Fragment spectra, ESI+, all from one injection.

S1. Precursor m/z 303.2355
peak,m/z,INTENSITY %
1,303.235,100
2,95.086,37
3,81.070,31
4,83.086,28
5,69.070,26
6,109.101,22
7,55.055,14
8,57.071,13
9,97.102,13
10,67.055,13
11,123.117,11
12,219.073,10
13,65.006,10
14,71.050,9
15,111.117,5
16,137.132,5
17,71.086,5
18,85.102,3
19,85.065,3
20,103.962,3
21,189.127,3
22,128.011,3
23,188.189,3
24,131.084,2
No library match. Ranked ion formulas (unconfirmed): C17H35O2S+ (score 0.68, explains 79%). The first would be C17H34O2S as [M+H]+. By mass alone: 95.086 C7H11+, 83.086 C6H11+, 81.070 C6H9+. It comes off at 4.9 min.

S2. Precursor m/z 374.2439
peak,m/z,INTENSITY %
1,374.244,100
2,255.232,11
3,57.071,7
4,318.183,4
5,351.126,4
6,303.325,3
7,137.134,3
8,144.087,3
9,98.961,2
Tentative composition C21H32N3O3+. This ion alone may not settle the call. It comes off at 4.9 min.

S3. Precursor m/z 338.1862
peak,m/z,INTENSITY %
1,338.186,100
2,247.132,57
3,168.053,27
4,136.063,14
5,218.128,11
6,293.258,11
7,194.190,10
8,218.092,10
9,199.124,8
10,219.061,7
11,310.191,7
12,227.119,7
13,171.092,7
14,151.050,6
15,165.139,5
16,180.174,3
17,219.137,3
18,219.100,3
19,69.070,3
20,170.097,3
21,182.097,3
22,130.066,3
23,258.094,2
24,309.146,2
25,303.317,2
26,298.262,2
Tentative composition C20H24N3O2+. It comes off at 3.9 min.

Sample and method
Organism or sample type: Staphylococcus
MS platform: Q Exactive HF
Study design: Butanol-extracted peptides from bacterial culture supernatants of Staphylococcus were analysed by non-targeted LC-MS/MS. The design includes heterologous expression of an antimicrobial peptide gene cluster and knockouts of individual cluster genes, plus cultures in different media.
Preparation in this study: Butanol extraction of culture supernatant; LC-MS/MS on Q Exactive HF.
Medium: TSB
Dataset: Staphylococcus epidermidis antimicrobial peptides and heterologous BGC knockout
